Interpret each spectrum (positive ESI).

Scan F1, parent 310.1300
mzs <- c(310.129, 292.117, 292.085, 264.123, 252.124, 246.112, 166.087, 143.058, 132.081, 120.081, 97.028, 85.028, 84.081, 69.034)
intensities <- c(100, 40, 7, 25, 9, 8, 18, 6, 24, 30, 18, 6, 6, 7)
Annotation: Low-mass fragments fit 132.081 C9H10N+, 120.081 C8H10N+, 97.028 C5H5O2+, 85.028 C4H5O2+, 84.081 C5H10N+, 69.034 C4H5O+. No confident formula. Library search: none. It comes off at 30 s.

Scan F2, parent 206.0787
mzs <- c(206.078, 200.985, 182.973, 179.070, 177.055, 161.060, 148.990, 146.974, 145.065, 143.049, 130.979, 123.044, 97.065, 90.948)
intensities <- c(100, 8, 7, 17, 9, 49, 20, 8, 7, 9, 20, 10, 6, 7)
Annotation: Ion formula C9H13NNaO3+; adduct and structure open. Another ion of the same compound would help confirm this. It comes off at 40 s.

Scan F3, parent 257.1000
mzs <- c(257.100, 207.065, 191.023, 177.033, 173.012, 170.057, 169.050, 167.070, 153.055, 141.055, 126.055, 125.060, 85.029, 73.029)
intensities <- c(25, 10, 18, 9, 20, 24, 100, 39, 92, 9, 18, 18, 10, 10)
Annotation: Ion formula probably C12H17O6+. It comes off at 26 s.
Peak assignments: 73.029 C3H5O2+ (C9H12O4 lost); 85.029 C4H5O2+ (C8H12O4 lost); 125.060 C7H9O2+ (C5H8O4 lost); 141.055 C7H9O3+ (C5H8O3 lost); 153.055 C8H9O3+ (C4H8O3 lost); 167.070 C9H11O3+ (C3H6O3 lost); 169.050 C8H9O4+ (C4H8O2 lost); 170.057 C8H10O4+•; 207.065 C11H11O4+ (CH6O2 lost); 257.100 C12H17O6+ precursor

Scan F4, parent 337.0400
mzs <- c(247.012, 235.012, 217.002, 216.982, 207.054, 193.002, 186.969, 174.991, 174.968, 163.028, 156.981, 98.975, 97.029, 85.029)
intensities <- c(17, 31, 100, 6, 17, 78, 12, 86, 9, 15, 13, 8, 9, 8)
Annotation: Low-mass fragments fit 97.029 C5H5O2+, 85.029 C4H5O2+. No confident formula. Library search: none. It comes off at 23 s.

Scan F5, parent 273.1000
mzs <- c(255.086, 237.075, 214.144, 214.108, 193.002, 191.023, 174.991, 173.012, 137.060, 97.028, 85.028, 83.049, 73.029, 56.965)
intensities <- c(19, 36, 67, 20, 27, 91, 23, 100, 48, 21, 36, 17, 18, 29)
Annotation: Low-mass fragments fit 85.028 C4H5O2+, 83.049 C5H7O+, 73.029 C3H5O2+. No confident formula. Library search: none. It comes off at 25 s.

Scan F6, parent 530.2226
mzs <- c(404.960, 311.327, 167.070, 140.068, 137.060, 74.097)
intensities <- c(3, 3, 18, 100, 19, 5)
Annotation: Ion formula probably C24H36NO12+. Another ion of the same compound would help confirm this. Much of the strong signal is not assigned to this ion. It comes off at 39 s.

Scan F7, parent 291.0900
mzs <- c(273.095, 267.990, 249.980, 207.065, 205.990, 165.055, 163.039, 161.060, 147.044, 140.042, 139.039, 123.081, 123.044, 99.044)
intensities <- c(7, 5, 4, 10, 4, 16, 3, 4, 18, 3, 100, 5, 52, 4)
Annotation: Candidate ion formulas, none certain: C12H19O6S+ 0.42. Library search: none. It comes off at 40 s.

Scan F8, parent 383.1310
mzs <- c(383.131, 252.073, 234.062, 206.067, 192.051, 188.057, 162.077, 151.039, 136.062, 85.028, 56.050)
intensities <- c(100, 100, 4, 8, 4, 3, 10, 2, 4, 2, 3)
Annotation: Ion formula probably C14H19N6O7+. It comes off at 31 s.
Peak assignments: 136.062 C5H6N5+; 252.073 C9H10N5O4+ (C5H9NO3 lost); 383.131 C14H19N6O7+ precursor

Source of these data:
Mass spectrometer: Q Exactive
Method: C18 RP-UHPLC Q Exactive positive
Run type: blank
Project: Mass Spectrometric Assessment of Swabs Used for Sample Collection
Keywords: Swab, metabolomics, GNPS, feces
